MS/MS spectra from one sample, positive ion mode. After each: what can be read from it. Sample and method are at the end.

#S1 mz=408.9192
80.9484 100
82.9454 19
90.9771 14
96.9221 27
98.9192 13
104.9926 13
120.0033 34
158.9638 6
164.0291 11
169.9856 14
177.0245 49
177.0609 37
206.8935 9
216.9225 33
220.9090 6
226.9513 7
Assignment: Likely inorganic or metal-containing ion. This scan alone may not settle the call. (p = 0.76). Retention time: 14 s.

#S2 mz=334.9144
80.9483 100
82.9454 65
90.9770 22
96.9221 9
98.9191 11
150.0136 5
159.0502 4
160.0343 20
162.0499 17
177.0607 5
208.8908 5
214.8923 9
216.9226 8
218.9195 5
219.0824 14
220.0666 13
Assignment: Likely inorganic or metal-containing ion. (p = 0.80). Retention time: 14 s.

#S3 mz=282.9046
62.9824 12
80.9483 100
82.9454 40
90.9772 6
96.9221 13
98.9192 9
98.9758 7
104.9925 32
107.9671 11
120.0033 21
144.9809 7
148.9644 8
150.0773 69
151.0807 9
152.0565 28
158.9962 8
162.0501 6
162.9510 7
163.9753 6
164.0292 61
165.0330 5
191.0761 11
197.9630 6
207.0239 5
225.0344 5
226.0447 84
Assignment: Likely inorganic or metal-containing ion. This scan alone may not settle the call. (p = 0.78). Retention time: 14 s.

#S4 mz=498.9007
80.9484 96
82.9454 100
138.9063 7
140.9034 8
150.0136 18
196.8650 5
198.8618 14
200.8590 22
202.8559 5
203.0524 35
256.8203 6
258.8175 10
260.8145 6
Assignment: Likely inorganic or metal-containing ion. (p = 0.80). Retention time: 16 s.

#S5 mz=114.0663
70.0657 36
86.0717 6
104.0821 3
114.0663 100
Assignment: Ion formula C4H8N3O+; adduct and structure open. Retention time: 17 s.

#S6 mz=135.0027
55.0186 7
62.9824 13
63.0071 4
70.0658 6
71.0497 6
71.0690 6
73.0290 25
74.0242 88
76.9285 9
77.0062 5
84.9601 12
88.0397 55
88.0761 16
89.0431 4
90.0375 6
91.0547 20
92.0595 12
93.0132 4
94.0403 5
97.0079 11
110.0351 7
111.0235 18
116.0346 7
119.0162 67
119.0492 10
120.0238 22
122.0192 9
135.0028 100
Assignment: Not annotated. Retention time: 17 s.

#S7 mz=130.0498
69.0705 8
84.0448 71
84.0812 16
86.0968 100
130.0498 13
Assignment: Ion formula C5H8NO3+; adduct and structure open. Much of the strong signal is not assigned to this ion. Retention time: 20 s.

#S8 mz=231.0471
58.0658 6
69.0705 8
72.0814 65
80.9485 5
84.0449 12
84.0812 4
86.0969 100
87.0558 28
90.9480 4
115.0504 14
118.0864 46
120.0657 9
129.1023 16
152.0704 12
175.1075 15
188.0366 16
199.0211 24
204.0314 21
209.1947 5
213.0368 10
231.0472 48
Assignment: Neutral losses: H2O to 213.0368, CH4O to 199.0211. Low-mass fragments fit 115.0504 C4H7N2O2+. Retention time: 21 s.

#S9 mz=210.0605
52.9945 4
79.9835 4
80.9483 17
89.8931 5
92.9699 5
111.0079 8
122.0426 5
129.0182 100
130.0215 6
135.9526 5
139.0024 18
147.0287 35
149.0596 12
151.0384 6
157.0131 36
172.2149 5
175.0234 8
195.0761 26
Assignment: [M+NH4]+ of C6H8O7, probably Citric acid, O=C(O)CC(O)(CC(=O)O)C(=O)O. Likely class: Carboxylic acids and derivatives. This scan alone may not settle the call. (p = 0.72). Retention time: 21 s.
Ranked candidates for C6H8O7 [M+NH4]+: 72% Citric acid, O=C(O)CC(O)(CC(=O)O)C(=O)O; 4% 2-(dioxiran-3-ylmethyl)-2-hydroxybutanedioic acid, O=C(O)CC(O)(CC1OO1)C(=O)O; 24% not listed
Assigned peaks: 111.0079 = C5H3O3+ loss of CH9NO4; 129.0182 = C5H5O4+ loss of CH7NO3; 147.0287 = C5H7O5+ loss of CH5NO2; 157.0131 = C6H5O5+ loss of 2 H2O + NH3; 175.0234 = C6H7O6+ loss of H2O + NH3

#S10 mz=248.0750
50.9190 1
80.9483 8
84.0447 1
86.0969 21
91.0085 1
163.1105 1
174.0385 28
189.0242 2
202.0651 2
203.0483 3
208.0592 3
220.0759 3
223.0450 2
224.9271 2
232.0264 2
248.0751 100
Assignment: [M+Na]+ of C8H11N5O3, probably Acyclovir, Nc1nc(O)c2ncn(COCCO)c2n1. Retention time: 22 s.

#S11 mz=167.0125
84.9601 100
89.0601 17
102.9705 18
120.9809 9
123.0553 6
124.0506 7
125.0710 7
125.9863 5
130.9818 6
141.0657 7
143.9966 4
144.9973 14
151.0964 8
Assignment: Likely inorganic or metal-containing ion. (p = 0.80). Retention time: 24 s.

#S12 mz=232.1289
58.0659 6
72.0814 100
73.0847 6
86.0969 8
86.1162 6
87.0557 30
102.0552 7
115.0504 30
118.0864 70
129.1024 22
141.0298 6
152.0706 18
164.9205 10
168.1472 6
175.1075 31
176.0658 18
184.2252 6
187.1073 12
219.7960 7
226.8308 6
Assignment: Tentatively Gly-Gly-Val, CC(C)C(NC(=O)CNC(=O)CN)C(=O)O or a related isomer (C9H17N3O4, [M+H]+). Likely class: Carboxylic acids and derivatives. (p = 0.64). Retention time: 24 s.
Ranked candidates for C9H17N3O4 [M+H]+: 64% Gly-Gly-Val, CC(C)C(NC(=O)CNC(=O)CN)C(=O)O; 5% 2-[[2-[(2-aminoacetyl)amino]acetyl]amino]pentanoic acid, CCCC(NC(=O)CNC(=O)CN)C(=O)O; 31% not listed
Assigned peaks: 58.0659 = C3H8N+ loss of C6H10N2O4; 72.0814 = C4H10N+ loss of C5H8N2O4; 86.0969 = C5H12N+ loss of C4H6N2O4; 87.0557 = C3H7N2O+ loss of C6H11NO3; 102.0552 = C4H8NO2+ loss of C5H10N2O2; 115.0504 = C4H7N2O2+ loss of C5H11NO2; 118.0864 = C5H12NO2+ loss of C4H6N2O2; 129.1024 = C6H13N2O+ loss of C3H5NO3; 152.0706 = C8H10NO2+ loss of CH8N2O2; 175.1075 = C7H15N2O3+ loss of C2H3NO; 176.0658 = C5H10N3O4+ loss of C4H8; 187.1073 = C8H15N2O3+ loss of CH3NO

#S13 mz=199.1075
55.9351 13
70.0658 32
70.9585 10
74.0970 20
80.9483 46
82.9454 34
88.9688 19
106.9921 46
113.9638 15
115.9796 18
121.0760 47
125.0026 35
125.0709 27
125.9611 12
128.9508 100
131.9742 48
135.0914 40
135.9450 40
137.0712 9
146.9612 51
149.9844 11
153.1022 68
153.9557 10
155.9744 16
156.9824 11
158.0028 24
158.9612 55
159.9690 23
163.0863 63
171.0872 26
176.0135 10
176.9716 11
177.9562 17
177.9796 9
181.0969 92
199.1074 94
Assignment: Ion C9H15N2O3+, likely [M+H]+ of C9H14N2O3; structure open. Much of the strong signal is not assigned to this ion. Retention time: 26 s.

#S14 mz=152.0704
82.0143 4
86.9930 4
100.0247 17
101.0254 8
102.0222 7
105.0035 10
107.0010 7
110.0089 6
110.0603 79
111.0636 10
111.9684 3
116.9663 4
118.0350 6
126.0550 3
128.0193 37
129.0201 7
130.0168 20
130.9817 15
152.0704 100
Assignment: Acetaminophen, CC(=O)Nc1ccc(O)cc1; C8H9NO2, [M+H]+. No standard was run. Retention time: 26 s.

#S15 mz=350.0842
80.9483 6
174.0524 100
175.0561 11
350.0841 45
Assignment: Likely Acetaminophen glucuronide, CC(=O)Nc1ccc(OC2OC(C(=O)O)C(O)C(O)C2O)cc1 or a close isomer (C14H17NO8, [M+Na]+). Likely class: Organooxygen compounds. (p = 0.74). Retention time: 27 s.
Ranked candidates for C14H17NO8 [M+Na]+: 74% Acetaminophen glucuronide, CC(=O)Nc1ccc(OC2OC(C(=O)O)C(O)C(O)C2O)cc1; 6% CC(=O)Nc1ccccc1OC1OC(C(=O)O)C(O)C(O)C1O; 20% not listed
Assigned peaks: 174.0524 = C8H9NNaO2+ loss of C6H8O6; 350.0841 = precursor

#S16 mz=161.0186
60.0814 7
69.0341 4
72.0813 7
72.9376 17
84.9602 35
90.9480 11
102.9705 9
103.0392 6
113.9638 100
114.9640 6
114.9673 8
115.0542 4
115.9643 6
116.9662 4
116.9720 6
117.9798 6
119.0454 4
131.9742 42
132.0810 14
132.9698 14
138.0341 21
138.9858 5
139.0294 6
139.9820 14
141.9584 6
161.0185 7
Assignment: Likely inorganic or metal-containing ion. (p = 0.80). Retention time: 29 s.

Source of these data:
Organism: Homo sapiens
Instrument: Q Exactive
Study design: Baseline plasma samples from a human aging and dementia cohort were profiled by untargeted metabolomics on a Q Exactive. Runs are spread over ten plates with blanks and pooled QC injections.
Material: blood plasma
Dataset: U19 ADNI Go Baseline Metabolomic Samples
Keywords: plasma
Accession: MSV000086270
